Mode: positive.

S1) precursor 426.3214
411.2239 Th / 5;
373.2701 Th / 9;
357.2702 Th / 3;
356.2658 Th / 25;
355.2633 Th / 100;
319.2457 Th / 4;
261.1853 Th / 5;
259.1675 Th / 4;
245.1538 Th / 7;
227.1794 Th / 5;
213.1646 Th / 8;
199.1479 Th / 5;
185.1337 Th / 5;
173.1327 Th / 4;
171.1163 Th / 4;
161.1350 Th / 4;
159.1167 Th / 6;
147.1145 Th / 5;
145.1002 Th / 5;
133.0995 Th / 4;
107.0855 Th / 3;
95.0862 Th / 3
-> Likely cholic acid, CC(CCC(=O)O)C1CCC2C3C(O)CC4CC(O)CCC4(C)C3CC(O)C12C or a close isomer (C24H40O5, [M+NH4]+). This scan alone may not settle the call. (p = 0.80). RT 5.4 min.
Candidates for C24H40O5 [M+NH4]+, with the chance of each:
  cholic acid, CC(CCC(=O)O)C1CCC2C3C(O)CC4CC(O)CCC4(C)C3CC(O)C12C, p=11%
  avicholic acid, CC(CCC(=O)O)C1C(O)CC2C3C(O)CC4CC(O)CCC4(C)C3CCC21C, p=6%
  1,3,12-Trihydroxycholan-24-oic acid, CC(CCC(=O)O)C1CCC2C3CCC4CC(O)CC(O)C4(C)C3CC(O)C12C, p=3%
  1beta,3alpha,7alpha-Trihydroxy-5beta-cholan-24-oic Acid, CC(CCC(=O)O)C1CCC2C3C(O)CC4CC(O)CC(O)C4(C)C3CCC12C, p=3%
  3a,7a,14a-(OH)3-5b-cholanic acid, CC(CCC(=O)O)C1CCC2(O)C3C(O)CC4CC(O)CCC4(C)C3CCC12C, p=3%
  none of these, p=74%
Peak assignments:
  145.1002: C11H13+
  159.1167: C12H15+
  199.1479: C15H19+
  227.1794: C17H23+
  355.2633: C24H35O2+ (loss of H9NO3)

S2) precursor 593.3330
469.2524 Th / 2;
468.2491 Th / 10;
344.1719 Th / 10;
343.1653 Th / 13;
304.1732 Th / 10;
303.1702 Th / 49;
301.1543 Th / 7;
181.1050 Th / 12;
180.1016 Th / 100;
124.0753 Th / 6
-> Tentatively Urobilinogen, CCC1=C(C)C(Cc2[nH]c(Cc3[nH]c(CC4NC(=O)C(C)=C4CC)c(C)c3CCC(=O)O)c(CCC(=O)O)c2C)NC1=O (C33H44N4O6, [M+H]+). (p = 0.65). RT 5.4 min.
Candidates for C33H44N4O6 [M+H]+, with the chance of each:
  Urobilinogen, CCC1=C(C)C(Cc2[nH]c(Cc3[nH]c(CC4NC(=O)C(C)=C4CC)c(C)c3CCC(=O)O)c(CCC(=O)O)c2C)NC1=O, p=65%
  CCC1=C(C)C(Cc2[nH]c(Cc3[nH]c(CC4NC(=O)C(CC)=C4C)c(C)c3CCC(=O)O)c(CCC(=O)O)c2C)NC1=O, p=6%
  none of these, p=29%
Peak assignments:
  124.0753: C7H10NO+
  180.1016: C10H14NO2+
  301.1543: C17H21N2O3+
  303.1702: C17H23N2O3+
  343.1653: C19H23N2O4+
  344.1719: C19H24N2O4+•
  468.2491: C26H34N3O5+

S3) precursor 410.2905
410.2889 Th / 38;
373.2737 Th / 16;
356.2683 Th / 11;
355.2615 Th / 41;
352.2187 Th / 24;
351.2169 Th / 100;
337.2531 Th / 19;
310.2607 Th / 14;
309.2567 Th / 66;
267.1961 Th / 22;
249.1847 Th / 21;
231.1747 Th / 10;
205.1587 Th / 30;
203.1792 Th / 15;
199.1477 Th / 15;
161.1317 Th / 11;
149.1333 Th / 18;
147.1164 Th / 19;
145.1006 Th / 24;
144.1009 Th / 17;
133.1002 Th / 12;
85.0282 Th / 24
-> Composition C23H40NO5+; not identified further. Likely class: Fatty Acyls. (p = 0.96). RT 5.7 min.
Candidates, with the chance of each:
  CCCCCc1oc(CCCCC(=O)OC(CC(=O)O)C[N+](C)(C)C)c(C)c1C as [M+H]+, p=25%
  CCCCCCc1ccc(CCCCCC(=O)OC(CC(=O)[O-])C[N+](C)(C)C)o1 as [M+H]+, p=8%
  CCCCCc1ccc(CCCCCCC(=O)OC(CC(=O)O)C[N+](C)(C)C)o1 as [M+H]+, p=5%
  CCCc1oc(CCCCCCC(=O)OC(CC(=O)O)C[N+](C)(C)C)c(C)c1C as [M+H]+, p=4%
  none of these, p=58%
Peak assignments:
  85.0282: C4H5O2+
  133.1002: C10H13+
  144.1009: C7H14NO2+
  145.1006: C11H13+
  147.1164: C11H15+
  161.1317: C12H17+
  199.1477: C15H19+
  203.1792: C15H23+
  205.1587: C14H21O+
  231.1747: C16H23O+
  249.1847: C16H25O2+
  351.2169: C20H31O5+ (loss of C3H9N)
  410.2889: C23H40NO5+ precursor

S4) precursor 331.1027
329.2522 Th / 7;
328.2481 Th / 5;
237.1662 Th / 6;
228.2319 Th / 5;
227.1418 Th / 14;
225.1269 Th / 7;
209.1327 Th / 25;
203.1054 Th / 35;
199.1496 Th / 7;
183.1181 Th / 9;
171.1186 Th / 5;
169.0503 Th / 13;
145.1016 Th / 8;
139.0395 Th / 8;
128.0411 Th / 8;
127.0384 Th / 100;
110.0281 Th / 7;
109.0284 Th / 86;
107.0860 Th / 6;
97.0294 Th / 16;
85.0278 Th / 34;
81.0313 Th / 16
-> Losses from the precursor: C6H10O5 to 169.0503. Small ions: 127.0384 C6H7O3+, 109.0284 C6H5O2+, 85.0278 C4H5O2+. No formula scored well. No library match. RT 4.9 min.

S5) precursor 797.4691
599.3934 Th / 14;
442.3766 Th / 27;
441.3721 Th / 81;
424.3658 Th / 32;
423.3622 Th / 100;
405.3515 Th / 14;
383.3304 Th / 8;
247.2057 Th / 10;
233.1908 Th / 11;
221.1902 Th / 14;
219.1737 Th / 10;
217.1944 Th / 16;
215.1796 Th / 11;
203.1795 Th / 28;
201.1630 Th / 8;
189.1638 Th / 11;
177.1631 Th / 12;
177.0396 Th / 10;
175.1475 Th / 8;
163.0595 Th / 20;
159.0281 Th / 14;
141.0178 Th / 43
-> Tentatively Soyasaponin III, CC1(C)CC(O)C2(C)CCC3(C)C(=CCC4C5(C)CCC(OC6OC(C(=O)O)C(O)C(O)C6OC6OC(CO)C(O)C(O)C6O)C(C)(CO)C5CCC43C)C2C1 or a related isomer (C42H68O14, [M+H]+). (p = 0.69). RT 5.4 min.
Candidates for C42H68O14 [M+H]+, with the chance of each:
  Soyasaponin III, CC1(C)CC(O)C2(C)CCC3(C)C(=CCC4C5(C)CCC(OC6OC(C(=O)O)C(O)C(O)C6OC6OC(CO)C(O)C(O)C6O)C(C)(CO)C5CCC43C)C2C1, p=69%
  CC1(C)CC2C3=CCC4C5(C)CCC(OC6OC(C(=O)O)C(O)C(O)C6OC6OC(CO)C(O)C(O)C6O)C(C)(CO)C5CCC4(C)C3(C)CCC2(C)CC1O, p=7%
  none of these, p=24%
Peak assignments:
  141.0178: C6H5O4+
  159.0281: C6H7O5+
  163.0595: C6H11O5+
  175.1475: C13H19+
  177.0396: C6H9O6+
  177.1631: C13H21+
  189.1638: C14H21+
  201.1630: C15H21+
  203.1795: C15H23+
  215.1796: C16H23+
  217.1944: C16H25+
  219.1737: C15H23O+
  221.1902: C15H25O+
  247.2057: C17H27O+
  383.3304: C27H43O+
  405.3515: C30H45+
  423.3622: C30H47O+
  441.3721: C30H49O2+
  599.3934: C36H55O7+

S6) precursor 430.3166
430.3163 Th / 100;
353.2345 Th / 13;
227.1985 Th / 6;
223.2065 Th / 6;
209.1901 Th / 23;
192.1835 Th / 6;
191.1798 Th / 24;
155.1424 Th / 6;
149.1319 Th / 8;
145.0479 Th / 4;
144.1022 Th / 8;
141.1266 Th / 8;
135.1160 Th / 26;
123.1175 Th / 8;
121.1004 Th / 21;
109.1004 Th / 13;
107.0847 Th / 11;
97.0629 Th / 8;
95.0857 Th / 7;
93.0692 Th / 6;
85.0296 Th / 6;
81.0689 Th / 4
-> Likely formula C23H43NO6 ([M+H]+, ion C23H44NO6+). (p = 0.71). RT 5.1 min.
Peak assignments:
  81.0689: C6H9+
  93.0692: C7H9+
  95.0857: C7H11+
  107.0847: C8H11+
  109.1004: C8H13+
  121.1004: C9H13+
  135.1160: C10H15+
  141.1266: C9H17O+
  144.1022: C7H14NO2+
  149.1319: C11H17+
  155.1424: C10H19O+
  191.1798: C14H23+
  209.1901: C14H25O+
  430.3163: C23H44NO6+ precursor

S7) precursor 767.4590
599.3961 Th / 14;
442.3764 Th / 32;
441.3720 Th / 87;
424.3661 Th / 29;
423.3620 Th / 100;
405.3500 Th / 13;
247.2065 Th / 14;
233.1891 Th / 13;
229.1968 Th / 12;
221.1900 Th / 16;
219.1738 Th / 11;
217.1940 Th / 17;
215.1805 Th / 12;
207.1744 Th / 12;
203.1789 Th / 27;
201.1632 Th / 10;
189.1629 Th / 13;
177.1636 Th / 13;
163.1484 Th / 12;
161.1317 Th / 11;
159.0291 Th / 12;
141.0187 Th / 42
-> Likely Soyasaponin IV, CC1(C)CC(O)C2(C)CCC3(C)C(=CCC4C5(C)CCC(OC6OC(C(=O)O)C(O)C(O)C6OC6OCC(O)C(O)C6O)C(C)(CO)C5CCC43C)C2C1 or a close isomer (C41H66O13, [M+H]+). (p = 0.85). RT 5.5 min.
Candidates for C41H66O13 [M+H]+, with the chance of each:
  Soyasaponin IV, CC1(C)CC(O)C2(C)CCC3(C)C(=CCC4C5(C)CCC(OC6OC(C(=O)O)C(O)C(O)C6OC6OCC(O)C(O)C6O)C(C)(CO)C5CCC43C)C2C1, p=31%
  CC1(C)CC(O)C2(C)CCC3(C)C(=CCC4C5(C)CCC(OC6OC(C(=O)O)C(O)C(O)C6OC6OC(CO)C(O)C6O)C(C)(CO)C5CCC43C)C2C1, p=5%
  none of these, p=64%
Peak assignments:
  141.0187: C6H5O4+
  159.0291: C6H7O5+
  161.1317: C12H17+
  163.1484: C12H19+
  177.1636: C13H21+
  189.1629: C14H21+
  201.1632: C15H21+
  203.1789: C15H23+
  207.1744: C14H23O+
  217.1940: C16H25+
  219.1738: C15H23O+
  221.1900: C15H25O+
  233.1891: C16H25O+
  405.3500: C30H45+
  423.3620: C30H47O+
  441.3720: C30H49O2+
  599.3961: C29H59O12+

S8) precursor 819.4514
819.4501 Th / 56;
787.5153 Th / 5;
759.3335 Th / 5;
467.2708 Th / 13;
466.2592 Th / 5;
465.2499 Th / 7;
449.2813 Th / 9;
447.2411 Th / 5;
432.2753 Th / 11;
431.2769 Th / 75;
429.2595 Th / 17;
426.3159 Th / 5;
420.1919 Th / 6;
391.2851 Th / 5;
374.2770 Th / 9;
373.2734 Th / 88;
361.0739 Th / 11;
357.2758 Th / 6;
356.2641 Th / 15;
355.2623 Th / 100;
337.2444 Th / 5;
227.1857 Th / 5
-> Likely formula C42H68O14 ([M+Na]+, ion C42H68NaO14+). This scan alone may not settle the call. (p = 0.86). RT 5.5 min.
Candidates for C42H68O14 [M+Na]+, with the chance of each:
  Soyasaponin III, CC1(C)CC(O)C2(C)CCC3(C)C(=CCC4C5(C)CCC(OC6OC(C(=O)O)C(O)C(O)C6OC6OC(CO)C(O)C(O)C6O)C(C)(CO)C5CCC43C)C2C1, p=44%
  CC1(C)CC2C3=CCC4C5(C)CCC(OC6OC(C(=O)O)C(O)C(O)C6OC6OC(CO)C(O)C(O)C6O)C(C)(CO)C5CCC4(C)C3(C)CCC2(C)CC1O, p=3%
  CC1(C)CCC2(C(=O)O)CCC3(C)C(CCC4C5(C)CCCC(C)(OC6OC(C(=O)O)C(O)C(O)C6OC6OC(CO)C(O)C(O)C6O)C5CCC43C)C2(C)C1, p=3%
  none of these, p=50%
Peak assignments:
  355.2623: C24H35O2+
  357.2758: C22H38NaO2+
  373.2734: C24H37O3+
  391.2851: C24H39O4+
  429.2595: C24H38NaO5+
  447.2411: C18H39O12+
  819.4501: C42H68NaO14+ precursor

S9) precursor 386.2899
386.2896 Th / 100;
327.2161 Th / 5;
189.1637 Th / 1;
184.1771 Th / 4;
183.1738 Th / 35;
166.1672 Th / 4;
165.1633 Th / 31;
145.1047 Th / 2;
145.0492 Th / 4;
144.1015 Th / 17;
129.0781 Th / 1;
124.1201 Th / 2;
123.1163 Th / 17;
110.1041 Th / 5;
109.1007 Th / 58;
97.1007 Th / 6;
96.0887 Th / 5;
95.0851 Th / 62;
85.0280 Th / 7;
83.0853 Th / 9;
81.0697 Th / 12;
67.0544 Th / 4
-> Likely formula C21H39NO5 ([M+H]+, ion C21H40NO5+). (p = 0.85). RT 5.4 min.
Peak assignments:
  67.0544: C5H7+
  81.0697: C6H9+
  83.0853: C6H11+
  85.0280: C4H5O2+
  95.0851: C7H11+
  97.1007: C7H13+
  109.1007: C8H13+
  123.1163: C9H15+
  144.1015: C7H14NO2+
  145.0492: C6H9O4+
  165.1633: C12H21+
  183.1738: C12H23O+
  327.2161: C18H31O5+ (loss of C3H9N)
  386.2896: C21H40NO5+ precursor

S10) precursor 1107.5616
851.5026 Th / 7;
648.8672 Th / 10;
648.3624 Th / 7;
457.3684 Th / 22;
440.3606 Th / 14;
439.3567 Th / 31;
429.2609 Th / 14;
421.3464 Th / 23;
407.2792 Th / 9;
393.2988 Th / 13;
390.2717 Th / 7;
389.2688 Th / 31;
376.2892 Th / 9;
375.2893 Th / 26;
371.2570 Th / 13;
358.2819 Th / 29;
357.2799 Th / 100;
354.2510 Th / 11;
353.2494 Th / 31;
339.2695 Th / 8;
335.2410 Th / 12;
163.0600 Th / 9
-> Composition C53H87O24+; not identified further. This scan alone may not settle the call. (p = 0.97). RT 4.9 min.
Peak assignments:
  163.0600: C6H11O5+
  335.2410: C17H35O6+
  371.2570: C24H35O3+
  375.2893: C24H39O3+
  389.2688: C24H37O4+
  393.2988: C24H41O4+
  407.2792: C24H39O5+
  421.3464: C30H45O+
  429.2609: C26H37O5+
  439.3567: C30H47O2+
  457.3684: C30H49O3+

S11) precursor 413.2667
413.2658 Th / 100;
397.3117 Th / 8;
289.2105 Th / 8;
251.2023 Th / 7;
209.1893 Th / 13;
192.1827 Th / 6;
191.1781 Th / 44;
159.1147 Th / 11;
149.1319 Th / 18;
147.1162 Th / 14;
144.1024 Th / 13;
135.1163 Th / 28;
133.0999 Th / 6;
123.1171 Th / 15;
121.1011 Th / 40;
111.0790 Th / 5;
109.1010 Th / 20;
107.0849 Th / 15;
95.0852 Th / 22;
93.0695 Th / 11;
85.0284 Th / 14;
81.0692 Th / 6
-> Tentatively 12-Ketolithocholic acid, CC(CCC(=O)O)C1CCC2C3CCC4CC(O)CCC4(C)C3CC(=O)C12C or a related isomer (C24H38O4, [M+Na]+). (p = 0.63). RT 5.8 min.
Candidates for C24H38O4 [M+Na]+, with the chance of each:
  12-Ketolithocholic acid, CC(CCC(=O)O)C1CCC2C3CCC4CC(O)CCC4(C)C3CC(=O)C12C, p=45%
  CC(CCC(=O)O)C1CCC2C3CC(=O)C4CC(O)CCC4(C)C3CCC12C, p=6%
  3a,7k-chenodeoxy-cholic-acid, CC(CCC(=O)O)C1CCC2C3C(=O)CC4CC(O)CCC4(C)C3CCC12C, p=5%
  7beta-Hydroxy-12-oxo-5beta-cholan-24-oic Acid, CC(CCC(=O)O)C1CCC2C3C(O)CC4CCCCC4(C)C3CC(=O)C12C, p=4%
  3beta-Hydroxy-11-oxo-5beta-cholan-24-oic Acid, CC(CCC(=O)O)C1CCC2C3CCC4CC(O)CCC4(C)C3C(=O)CC12C, p=4%
  none of these, p=36%
Peak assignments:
  81.0692: C6H9+
  85.0284: C4H5O2+
  93.0695: C7H9+
  95.0852: C7H11+
  107.0849: C8H11+
  109.1010: C8H13+
  121.1011: C9H13+
  123.1171: C9H15+
  133.0999: C10H13+
  135.1163: C10H15+
  147.1162: C11H15+
  149.1319: C11H17+
  191.1781: C14H23+
  209.1893: C14H25O+
  413.2658: C24H38NaO4+ precursor

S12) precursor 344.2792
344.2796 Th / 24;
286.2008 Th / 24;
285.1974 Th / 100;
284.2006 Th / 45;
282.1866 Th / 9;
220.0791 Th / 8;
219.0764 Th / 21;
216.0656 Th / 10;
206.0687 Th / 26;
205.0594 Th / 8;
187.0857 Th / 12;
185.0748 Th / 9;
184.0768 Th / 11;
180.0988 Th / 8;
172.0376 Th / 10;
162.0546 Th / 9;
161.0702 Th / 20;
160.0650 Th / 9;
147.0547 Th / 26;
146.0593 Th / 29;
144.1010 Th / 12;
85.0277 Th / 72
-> Tentative composition C19H38NO4+. RT 5.4 min.

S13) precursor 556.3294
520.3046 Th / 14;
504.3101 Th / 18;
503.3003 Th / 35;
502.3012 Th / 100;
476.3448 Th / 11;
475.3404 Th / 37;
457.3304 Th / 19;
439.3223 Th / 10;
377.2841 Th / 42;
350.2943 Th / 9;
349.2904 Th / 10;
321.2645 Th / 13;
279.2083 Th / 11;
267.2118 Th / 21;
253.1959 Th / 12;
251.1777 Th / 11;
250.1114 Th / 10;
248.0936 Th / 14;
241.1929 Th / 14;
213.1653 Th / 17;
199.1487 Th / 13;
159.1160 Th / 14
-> Composition C29H50NO7S+; not identified further. (p = 0.99). RT 5.1 min.
Peak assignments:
  159.1160: C12H15+
  248.0936: C10H18NO4S+
  251.1777: C19H23+
  321.2645: C20H35NO2+•
  349.2904: C23H41S+
  377.2841: C27H37O+
  439.3223: C26H47O3S+
  457.3304: C29H45O4+ (loss of H5NO3S)
  475.3404: C29H47O5+ (loss of H3NO2S)
  503.3003: C26H47O7S+ (loss of C3H3N)

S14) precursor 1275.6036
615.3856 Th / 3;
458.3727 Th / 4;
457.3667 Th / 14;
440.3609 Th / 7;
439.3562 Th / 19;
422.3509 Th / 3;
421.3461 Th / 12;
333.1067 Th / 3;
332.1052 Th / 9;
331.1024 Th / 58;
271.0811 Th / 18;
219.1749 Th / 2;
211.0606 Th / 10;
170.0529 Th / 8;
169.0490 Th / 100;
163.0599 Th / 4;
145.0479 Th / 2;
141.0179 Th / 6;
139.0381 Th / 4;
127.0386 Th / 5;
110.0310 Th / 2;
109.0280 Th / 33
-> Likely Soyasaponin Af, CC(=O)OCC1OC(OC2C(O)COC(OC3C(O)C(C)(C)CC4C5=CCC6C7(C)CCC(OC8OC(C(=O)O)C(O)C(O)C8OC8OC(CO)C(O)C(O)C8O)C(C)(CO)C7CCC6(C)C5(C)CCC43C)C2O)C(OC(C)=O)C(OC(C)=O)C1OC(C)=O or a close isomer (C61H94O28, [M+H]+). (p = 0.78). RT 5.1 min.
Candidates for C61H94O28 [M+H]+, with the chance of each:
  Soyasaponin Af, CC(=O)OCC1OC(OC2C(O)COC(OC3C(O)C(C)(C)CC4C5=CCC6C7(C)CCC(OC8OC(C(=O)O)C(O)C(O)C8OC8OC(CO)C(O)C(O)C8O)C(C)(CO)C7CCC6(C)C5(C)CCC43C)C2O)C(OC(C)=O)C(OC(C)=O)C1OC(C)=O, p=78%
  none of these, p=22%
Peak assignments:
  109.0280: C6H5O2+
  127.0386: C6H7O3+
  139.0381: C7H7O3+
  141.0179: C6H5O4+
  163.0599: C6H11O5+
  169.0490: C8H9O4+
  271.0811: C12H15O7+
  331.1024: C14H19O9+
  421.3461: C30H45O+
  439.3562: C30H47O2+
  457.3667: C30H49O3+

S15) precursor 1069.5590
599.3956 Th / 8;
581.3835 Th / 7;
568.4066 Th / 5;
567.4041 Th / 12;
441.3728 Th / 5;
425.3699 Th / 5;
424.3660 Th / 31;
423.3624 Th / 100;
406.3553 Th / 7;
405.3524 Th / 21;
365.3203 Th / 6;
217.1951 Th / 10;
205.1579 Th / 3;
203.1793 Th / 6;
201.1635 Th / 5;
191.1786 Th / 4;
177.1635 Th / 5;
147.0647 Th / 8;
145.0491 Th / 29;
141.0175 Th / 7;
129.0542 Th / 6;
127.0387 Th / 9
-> Likely Soyasaponin bg, CC1=C(O)C(=O)CC(OC2CC(C)(C)CC3C4=CCC5C6(C)CCC(OC7OC(C(=O)O)C(O)C(O)C7OC7OC(CO)C(O)C(O)C7OC7OC(C)C(O)C(O)C7O)C(C)(CO)C6CCC5(C)C4(C)CCC23C)O1 or a close isomer (C54H84O21, [M+H]+). (p = 0.72). RT 5.6 min.
Candidates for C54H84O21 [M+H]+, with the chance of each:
  Soyasaponin bg, CC1=C(O)C(=O)CC(OC2CC(C)(C)CC3C4=CCC5C6(C)CCC(OC7OC(C(=O)O)C(O)C(O)C7OC7OC(CO)C(O)C(O)C7OC7OC(C)C(O)C(O)C7O)C(C)(CO)C6CCC5(C)C4(C)CCC23C)O1, p=72%
  none of these, p=28%
Peak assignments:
  127.0387: C6H7O3+
  129.0542: C6H9O3+
  141.0175: C6H5O4+
  145.0491: C6H9O4+
  147.0647: C6H11O4+
  177.1635: C13H21+
  201.1635: C15H21+
  203.1793: C15H23+
  217.1951: C16H25+
  365.3203: C27H41+
  405.3524: C30H45+
  423.3624: C30H47O+
  441.3728: C30H49O2+

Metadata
Species: Acinonyx jubatus
Acquired on: maXis
Health: healthy
Material: feces
Treatment: original diet (Special Beef)
Method: C18 positive ESI maXis
Project: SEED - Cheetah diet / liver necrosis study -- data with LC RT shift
